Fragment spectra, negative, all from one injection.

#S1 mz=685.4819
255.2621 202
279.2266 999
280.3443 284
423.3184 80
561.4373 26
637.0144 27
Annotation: Tentative composition C38H70O8P-. This scan alone may not settle the call. RT = 93.8 min CE 35.

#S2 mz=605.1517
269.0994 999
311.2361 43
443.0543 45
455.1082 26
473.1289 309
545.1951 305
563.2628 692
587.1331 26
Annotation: Tentative composition C28H29O15-. This scan alone may not settle the call. RT = 93.8 min CE 35.

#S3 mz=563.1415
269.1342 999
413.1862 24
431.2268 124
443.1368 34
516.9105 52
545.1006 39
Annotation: Tentative composition C26H27O14-. This scan alone may not settle the call. Estimated probability 0.70. RT = 94.0 min CE 35.
Structure candidates for C25H26O12 [M+HCOO]-, most likely first: 6'-Malonyl-3-Glu Medicarpin (NMR), COc1ccc2c(c1)OC1c3ccc(OC4OC(COC(=O)CC(=O)O)C(O)C(O)C4O)cc3OCC21 (0.27) | other (0.73)
Annotated peaks: m/z 269.1342 C21H17-

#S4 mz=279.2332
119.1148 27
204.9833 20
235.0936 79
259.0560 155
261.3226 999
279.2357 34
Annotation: Tentative composition C18H31O2-. This scan alone may not settle the call. Some main peaks are unassigned, so the spectrum may be mixed. RT = 94.3 min CE 35.

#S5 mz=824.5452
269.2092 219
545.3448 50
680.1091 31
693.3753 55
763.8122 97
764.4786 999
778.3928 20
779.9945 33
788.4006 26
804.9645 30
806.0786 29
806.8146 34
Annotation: Tentative composition C45H79NO10P-. Some main peaks are unassigned, so the spectrum may be mixed. RT = 94.3 min CE 35.

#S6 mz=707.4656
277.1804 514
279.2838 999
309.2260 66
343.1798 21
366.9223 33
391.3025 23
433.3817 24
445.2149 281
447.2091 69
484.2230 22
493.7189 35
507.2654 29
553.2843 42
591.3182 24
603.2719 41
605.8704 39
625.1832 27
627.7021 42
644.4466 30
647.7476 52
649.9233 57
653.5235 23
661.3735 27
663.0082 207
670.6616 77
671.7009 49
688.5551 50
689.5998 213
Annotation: Tentative composition C40H68O8P-. This scan alone may not settle the call. Some main peaks are unassigned, so the spectrum may be mixed. RT = 94.4 min CE 35.

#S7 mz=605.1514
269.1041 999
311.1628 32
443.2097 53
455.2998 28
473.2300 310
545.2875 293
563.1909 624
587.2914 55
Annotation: Tentative composition C28H29O15-. This scan alone may not settle the call. Some main peaks are unassigned, so the spectrum may be mixed. RT = 94.4 min CE 35.

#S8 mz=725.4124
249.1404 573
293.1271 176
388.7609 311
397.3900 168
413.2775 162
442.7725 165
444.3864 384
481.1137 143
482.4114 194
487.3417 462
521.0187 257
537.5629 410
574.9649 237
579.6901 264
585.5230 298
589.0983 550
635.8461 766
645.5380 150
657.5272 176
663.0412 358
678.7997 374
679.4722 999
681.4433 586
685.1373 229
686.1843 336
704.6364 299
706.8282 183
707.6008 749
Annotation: Tentative composition C38H61O13-. This scan alone may not settle the call. Some main peaks are unassigned, so the spectrum may be mixed. RT = 94.5 min CE 35.

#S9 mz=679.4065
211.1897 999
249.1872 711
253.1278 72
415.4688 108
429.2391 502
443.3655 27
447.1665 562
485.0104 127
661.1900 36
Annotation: Tentative composition C37H59O11-. This ion alone may not settle the call. Some main peaks are unassigned, so the spectrum may be mixed. RT = 94.8 min CE 35.

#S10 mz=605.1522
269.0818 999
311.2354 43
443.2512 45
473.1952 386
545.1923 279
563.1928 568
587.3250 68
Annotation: The ion is C28H29O15-. This scan alone may not settle the call. Some main peaks are unassigned, so the spectrum may be mixed. RT = 95.1 min CE 35.

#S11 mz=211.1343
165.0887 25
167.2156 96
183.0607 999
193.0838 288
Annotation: Tentative composition C12H19O3-. This scan alone may not settle the call. Some main peaks are unassigned, so the spectrum may be mixed. RT = 95.1 min CE 35.

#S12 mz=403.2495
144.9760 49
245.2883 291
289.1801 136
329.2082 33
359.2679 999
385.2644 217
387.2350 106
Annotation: Tentative composition C24H35O5-. This scan alone may not settle the call. Some main peaks are unassigned, so the spectrum may be mixed. RT = 95.2 min CE 35.

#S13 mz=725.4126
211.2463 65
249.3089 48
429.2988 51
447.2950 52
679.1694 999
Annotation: Tentative composition C38H61O13-. This scan alone may not settle the call. Some main peaks are unassigned, so the spectrum may be mixed. RT = 95.2 min CE 35.

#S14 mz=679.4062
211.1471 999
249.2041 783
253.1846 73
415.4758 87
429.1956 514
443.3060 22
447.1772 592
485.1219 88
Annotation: Tentative composition C37H59O11-. This scan alone may not settle the call. Some main peaks are unassigned, so the spectrum may be mixed. RT = 95.4 min CE 35.

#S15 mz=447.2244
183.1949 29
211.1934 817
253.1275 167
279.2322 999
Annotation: The ion is C21H35O10-. This scan alone may not settle the call. Estimated probability 0.91. RT = 95.4 min CE 35.
Annotated peaks: m/z 279.2322 C18H31O2- loss of C3H4O8

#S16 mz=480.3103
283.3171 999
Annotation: Tentative composition C23H47NO7P-. This scan alone may not settle the call. Some main peaks are unassigned, so the spectrum may be mixed. RT = 95.5 min CE 35.

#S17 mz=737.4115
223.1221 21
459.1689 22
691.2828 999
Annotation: Tentative composition C39H61O13-. This ion alone may not settle the call. Some main peaks are unassigned, so the spectrum may be mixed. RT = 95.7 min CE 35.

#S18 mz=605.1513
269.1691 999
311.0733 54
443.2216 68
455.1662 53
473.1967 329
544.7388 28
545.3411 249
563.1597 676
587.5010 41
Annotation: The ion is C28H29O15-. This scan alone may not settle the call. Some main peaks are unassigned, so the spectrum may be mixed. RT = 95.8 min CE 35.

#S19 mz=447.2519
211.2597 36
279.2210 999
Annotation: Tentative composition C22H40O7P-. This scan alone may not settle the call. Some main peaks are unassigned, so the spectrum may be mixed. RT = 96.0 min CE 35.

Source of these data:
Listed for the study as a whole: Petroselinum crispum, blank sample
Acquired on: LTQ-FT (Thermo Fisher Scientific)
This injection: organism: Petroselinum crispum; tissue: shoot; cultivar: Paramount
Title: LC-MS analysis of parsley
